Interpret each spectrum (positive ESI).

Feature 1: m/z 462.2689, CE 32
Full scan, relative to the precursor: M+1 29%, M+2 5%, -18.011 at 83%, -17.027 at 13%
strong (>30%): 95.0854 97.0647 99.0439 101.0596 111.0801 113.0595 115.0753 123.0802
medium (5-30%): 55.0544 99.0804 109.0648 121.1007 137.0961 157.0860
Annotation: Low-mass fragments fit 157.0860 C8H13O3+, 137.0961 C9H13O+, 95.0854 C7H11+. Ranked ion formulas (unconfirmed): C22H40NO9+ (score 0.71, explains 100%); C26H40NO4S+ (score 0.09, explains 100%). The first would be C22H36O9 as [M+NH4]+. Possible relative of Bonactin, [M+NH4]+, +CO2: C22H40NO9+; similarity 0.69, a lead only. Eluted at 1.9 min.

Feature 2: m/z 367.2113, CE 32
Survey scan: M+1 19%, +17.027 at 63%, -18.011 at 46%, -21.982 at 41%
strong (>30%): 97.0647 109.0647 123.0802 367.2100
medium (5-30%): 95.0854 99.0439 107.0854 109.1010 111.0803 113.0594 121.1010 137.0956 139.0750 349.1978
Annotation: Ion formula probably C20H31O6+. Eluted at 1.9 min.

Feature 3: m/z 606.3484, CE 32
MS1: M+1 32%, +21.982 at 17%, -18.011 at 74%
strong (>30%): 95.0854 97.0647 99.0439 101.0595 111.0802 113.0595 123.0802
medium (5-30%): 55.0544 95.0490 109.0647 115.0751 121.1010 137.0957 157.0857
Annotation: Fragments: 113.0595 C6H9O2+, 111.0802 C7H11O+, 101.0595 C5H9O2+, 99.0439 C5H7O2+, 97.0647 C6H9O+, 95.0854 C7H11+. Ion formula probably C29H52NO12+. Eluted at 1.9 min.

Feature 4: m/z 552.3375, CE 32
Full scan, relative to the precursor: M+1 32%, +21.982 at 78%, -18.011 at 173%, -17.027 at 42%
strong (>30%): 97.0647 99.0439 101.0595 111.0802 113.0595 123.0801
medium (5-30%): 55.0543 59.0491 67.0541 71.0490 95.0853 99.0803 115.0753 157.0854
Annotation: Low-mass fragments fit 95.0853 C7H11+, 59.0491 C3H7O+, 55.0543 C4H7+. Ranked ion formulas (unconfirmed): C26H50NO11+ (score 0.56, explains 100%). Eluted at 1.9 min.

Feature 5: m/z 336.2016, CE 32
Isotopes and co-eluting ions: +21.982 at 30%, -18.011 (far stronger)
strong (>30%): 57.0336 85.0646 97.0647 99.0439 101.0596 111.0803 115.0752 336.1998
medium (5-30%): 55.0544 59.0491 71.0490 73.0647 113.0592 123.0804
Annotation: Fragment formulas: 99.0439 C5H7O2+, 97.0647 C6H9O+, 57.0336 C3H5O+. Ion C15H30NO7+, likely [M+NH4]+ of C15H26O7; structure open. Eluted at 1.9 min.

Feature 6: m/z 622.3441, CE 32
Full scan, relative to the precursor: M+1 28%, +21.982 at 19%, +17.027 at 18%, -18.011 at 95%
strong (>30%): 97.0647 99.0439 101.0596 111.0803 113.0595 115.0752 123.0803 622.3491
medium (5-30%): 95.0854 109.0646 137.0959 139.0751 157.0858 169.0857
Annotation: Ion formula probably C29H52NO13+. Eluted at 1.9 min.

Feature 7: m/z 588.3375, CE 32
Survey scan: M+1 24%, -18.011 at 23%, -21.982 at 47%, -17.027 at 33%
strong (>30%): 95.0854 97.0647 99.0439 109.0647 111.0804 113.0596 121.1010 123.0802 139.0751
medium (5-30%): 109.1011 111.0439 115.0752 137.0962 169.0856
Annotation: Low-mass fragments fit 137.0962 C9H13O+, 109.1011 C8H13+, 95.0854 C7H11+. Eluted at 1.9 min.

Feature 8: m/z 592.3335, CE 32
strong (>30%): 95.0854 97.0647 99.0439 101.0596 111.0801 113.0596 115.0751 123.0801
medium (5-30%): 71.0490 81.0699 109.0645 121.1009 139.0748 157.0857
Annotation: Low-mass fragments fit 95.0854 C7H11+, 81.0699 C6H9+. Ranked ion formulas (unconfirmed): C28H50NO12+ (score 0.50, explains 100%). The spectrum may be mixed. Eluted at 1.9 min.

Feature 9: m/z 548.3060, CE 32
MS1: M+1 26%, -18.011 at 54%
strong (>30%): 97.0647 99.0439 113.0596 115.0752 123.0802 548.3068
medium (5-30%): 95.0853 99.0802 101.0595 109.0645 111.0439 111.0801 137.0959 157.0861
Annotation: Low-mass fragments fit 157.0861 C8H13O3+, 95.0853 C7H11+. Ranked ion formulas (unconfirmed): C26H46NO11+ (score 0.45, explains 100%). Eluted at 1.9 min.

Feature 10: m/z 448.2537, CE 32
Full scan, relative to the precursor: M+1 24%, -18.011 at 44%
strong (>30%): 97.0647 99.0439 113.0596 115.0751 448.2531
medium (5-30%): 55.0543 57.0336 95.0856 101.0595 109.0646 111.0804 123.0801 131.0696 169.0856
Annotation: Ion formula probably C21H38NO9+. This ion alone may not settle the call. Eluted at 1.9 min.

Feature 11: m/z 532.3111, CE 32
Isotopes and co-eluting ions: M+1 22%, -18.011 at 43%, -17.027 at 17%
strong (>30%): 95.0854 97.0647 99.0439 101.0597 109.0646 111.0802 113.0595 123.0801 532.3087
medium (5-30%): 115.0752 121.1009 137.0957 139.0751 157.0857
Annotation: Ranked ion formulas (unconfirmed): C26H46NO10+ (score 0.55, explains 100%). If C26H46NO10+: assigned ions: 113.0595 C6H9O2+, 111.0802 C7H11O+, 101.0597 C5H9O2+, 99.0439 C5H7O2+, 97.0647 C6H9O+, 95.0854 C7H11+. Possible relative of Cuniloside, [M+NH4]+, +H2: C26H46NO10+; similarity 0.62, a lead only. Eluted at 1.9 min.

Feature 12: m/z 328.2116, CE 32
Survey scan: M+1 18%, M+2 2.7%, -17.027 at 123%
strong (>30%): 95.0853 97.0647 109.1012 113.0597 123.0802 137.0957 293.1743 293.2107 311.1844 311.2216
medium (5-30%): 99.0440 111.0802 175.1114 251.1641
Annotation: Losses from the precursor: NH3 to 311.1844, H2O + NH3 to 293.1743. Ion C17H30NO5+, likely [M+NH4]+ of C17H26O5; structure open. Eluted at 1.9 min.

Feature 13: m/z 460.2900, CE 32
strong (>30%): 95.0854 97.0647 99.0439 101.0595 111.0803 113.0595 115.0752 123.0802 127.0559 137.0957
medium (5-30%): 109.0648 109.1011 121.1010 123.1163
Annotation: Ion C23H42NO8+, likely [M+NH4]+ of C23H38O8; structure open. The spectrum may be mixed. Eluted at 1.9 min.

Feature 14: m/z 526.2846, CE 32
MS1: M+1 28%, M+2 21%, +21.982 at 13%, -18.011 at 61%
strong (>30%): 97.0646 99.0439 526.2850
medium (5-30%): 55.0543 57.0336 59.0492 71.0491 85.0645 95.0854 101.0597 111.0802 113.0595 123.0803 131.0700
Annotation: Ion formula probably C23H44NO12+. Eluted at 1.9 min.

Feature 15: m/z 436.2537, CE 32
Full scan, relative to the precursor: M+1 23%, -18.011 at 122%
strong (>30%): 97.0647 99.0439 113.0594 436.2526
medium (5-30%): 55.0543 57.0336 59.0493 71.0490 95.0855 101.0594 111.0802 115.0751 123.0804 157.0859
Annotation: Ion C20H38NO9+, likely [M+NH4]+ of C20H34O9; structure open. Eluted at 1.9 min.

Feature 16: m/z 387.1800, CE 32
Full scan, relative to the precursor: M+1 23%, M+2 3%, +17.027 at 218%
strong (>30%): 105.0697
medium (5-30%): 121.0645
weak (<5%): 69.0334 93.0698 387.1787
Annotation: Tentatively Cc1ccc(C2OC3COC(c4ccc(C)cc4)OC3C(C(O)CO)O2)cc1 (C22H26O6, [M+H]+). Eluted at 1.9 min.
Chance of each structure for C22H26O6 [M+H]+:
- Cc1ccc(C2OC3COC(c4ccc(C)cc4)OC3C(C(O)CO)O2)cc1 (51%)
- Cc1ccc(C2OCC(C3OC(c4ccc(C)cc4)OC3C(O)CO)O2)cc1 (5%)
- Cc1ccc(C2OCC(C(O)C(O)C3COC(c4ccc(C)cc4)O3)O2)cc1 (4%)
- something else (40%)

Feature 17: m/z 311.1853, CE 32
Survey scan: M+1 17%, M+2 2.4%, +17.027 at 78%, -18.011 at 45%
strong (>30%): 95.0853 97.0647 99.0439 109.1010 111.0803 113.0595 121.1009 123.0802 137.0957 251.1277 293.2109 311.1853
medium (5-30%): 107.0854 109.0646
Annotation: Ion formula probably C17H27O5+. A better scan would help confirm this. Eluted at 2.0 min.

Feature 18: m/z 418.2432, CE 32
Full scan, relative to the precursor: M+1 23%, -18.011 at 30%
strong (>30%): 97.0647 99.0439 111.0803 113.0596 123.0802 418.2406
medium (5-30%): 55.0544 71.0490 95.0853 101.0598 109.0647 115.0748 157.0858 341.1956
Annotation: Assigned ions: 113.0596 C6H9O2+, 99.0439 C5H7O2+, 97.0647 C6H9O+. Ion formula probably C20H36NO8+. Eluted at 2.0 min.

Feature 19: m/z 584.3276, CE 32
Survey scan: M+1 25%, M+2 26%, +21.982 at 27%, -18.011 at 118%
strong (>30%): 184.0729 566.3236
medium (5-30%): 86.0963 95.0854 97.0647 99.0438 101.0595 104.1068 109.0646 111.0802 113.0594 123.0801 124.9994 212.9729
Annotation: Low-mass fragments fit 104.1068 C5H14NO+, 95.0854 C7H11+, 86.0963 C5H12N+. Eluted at 2.0 min.

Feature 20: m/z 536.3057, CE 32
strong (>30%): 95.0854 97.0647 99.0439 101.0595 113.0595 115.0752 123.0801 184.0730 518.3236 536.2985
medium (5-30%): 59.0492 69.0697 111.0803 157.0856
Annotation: Low-mass fragments fit 95.0854 C7H11+, 69.0697 C5H9+, 59.0492 C3H7O+. The spectrum may be mixed. Eluted at 2.0 min.

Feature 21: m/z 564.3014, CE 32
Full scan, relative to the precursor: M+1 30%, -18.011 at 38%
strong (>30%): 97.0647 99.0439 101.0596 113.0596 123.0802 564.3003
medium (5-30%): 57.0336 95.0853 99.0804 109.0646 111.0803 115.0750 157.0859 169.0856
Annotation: Low-mass fragments fit 157.0859 C8H13O3+, 95.0853 C7H11+, 57.0336 C3H5O+. Ranked ion formulas (unconfirmed): C26H46NO12+ (score 0.52, explains 100%). Eluted at 2.0 min.

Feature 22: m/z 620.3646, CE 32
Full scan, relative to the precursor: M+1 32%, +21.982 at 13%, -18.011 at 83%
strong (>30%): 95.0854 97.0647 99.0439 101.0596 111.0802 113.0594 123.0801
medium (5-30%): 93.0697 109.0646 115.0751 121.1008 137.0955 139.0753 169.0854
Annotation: Ion formula probably C30H54NO12+. Eluted at 2.0 min.

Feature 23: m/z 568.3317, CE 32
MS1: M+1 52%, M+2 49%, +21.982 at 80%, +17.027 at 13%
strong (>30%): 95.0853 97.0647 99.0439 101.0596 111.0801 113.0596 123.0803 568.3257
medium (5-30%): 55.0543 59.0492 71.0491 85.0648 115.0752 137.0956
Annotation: Low-mass fragments fit 95.0853 C7H11+, 59.0492 C3H7O+, 55.0543 C4H7+. Ranked ion formulas (unconfirmed): C26H50NO12+ (score 0.32, explains 100%). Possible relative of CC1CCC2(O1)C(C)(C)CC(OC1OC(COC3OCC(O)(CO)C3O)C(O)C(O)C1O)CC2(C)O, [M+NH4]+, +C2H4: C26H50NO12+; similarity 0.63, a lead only. Eluted at 2.0 min.

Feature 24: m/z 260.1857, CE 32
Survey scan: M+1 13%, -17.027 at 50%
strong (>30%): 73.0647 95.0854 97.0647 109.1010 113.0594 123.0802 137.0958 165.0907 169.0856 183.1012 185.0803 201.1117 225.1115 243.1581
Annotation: Losses from the precursor: NH3 to 243.1581, C3H9N to 201.1117. Assigned ions: 137.0958 C9H13O+, 73.0647 C4H9O+. Ion C13H26NO4+, likely [M+NH4]+ of C13H22O4; structure open. Eluted at 2.0 min.

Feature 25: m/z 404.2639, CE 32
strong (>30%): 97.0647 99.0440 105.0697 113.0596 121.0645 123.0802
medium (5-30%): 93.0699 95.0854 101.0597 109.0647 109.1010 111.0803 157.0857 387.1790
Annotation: Ion C20H38NO7+, likely [M+NH4]+ of C20H34O7; structure open. The spectrum may be mixed. Eluted at 2.0 min.

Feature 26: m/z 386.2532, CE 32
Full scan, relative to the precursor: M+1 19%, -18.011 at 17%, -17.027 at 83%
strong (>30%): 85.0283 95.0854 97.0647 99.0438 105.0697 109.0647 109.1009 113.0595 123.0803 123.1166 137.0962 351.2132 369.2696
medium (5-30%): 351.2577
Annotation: Fragments: 109.1009 C8H13+, 105.0697 C8H9+, 99.0438 C5H7O2+, 97.0647 C6H9O+, 95.0854 C7H11+, 85.0283 C4H5O2+. Ion formula probably C20H36NO6+. Eluted at 2.0 min.

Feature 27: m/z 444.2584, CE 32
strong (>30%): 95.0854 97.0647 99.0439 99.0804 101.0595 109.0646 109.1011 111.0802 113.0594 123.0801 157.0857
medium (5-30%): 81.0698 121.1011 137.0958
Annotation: Ion formula probably C20H39NNaO8+. This ion alone may not settle the call. The spectrum may be mixed. Eluted at 2.0 min.

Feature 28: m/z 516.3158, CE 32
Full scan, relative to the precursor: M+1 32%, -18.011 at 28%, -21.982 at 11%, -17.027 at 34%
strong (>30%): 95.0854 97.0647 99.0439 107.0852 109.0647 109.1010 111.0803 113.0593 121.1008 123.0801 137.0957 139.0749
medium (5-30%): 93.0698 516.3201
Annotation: Ion formula probably C26H46NO9+. Eluted at 2.0 min.
Chance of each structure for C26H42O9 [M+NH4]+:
- Pseudomonic acid D, CC(=CC(=O)OCCCCC=CCCC(=O)O)CC1OCC(CC2OC2C(C)C(C)O)C(O)C1O (38%)
- something else (62%)

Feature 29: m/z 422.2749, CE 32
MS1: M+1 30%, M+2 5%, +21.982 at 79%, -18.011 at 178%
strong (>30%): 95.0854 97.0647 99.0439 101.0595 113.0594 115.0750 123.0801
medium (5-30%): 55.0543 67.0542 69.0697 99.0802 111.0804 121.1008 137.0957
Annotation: Ion C20H40NO8+, likely [M+NH4]+ of C20H36O8; structure open. Eluted at 2.0 min.

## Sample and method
Sample origin: Mus musculus
Mass spectrometer: Thermo Q Exactive HF hybrid Orbitrap
Sample: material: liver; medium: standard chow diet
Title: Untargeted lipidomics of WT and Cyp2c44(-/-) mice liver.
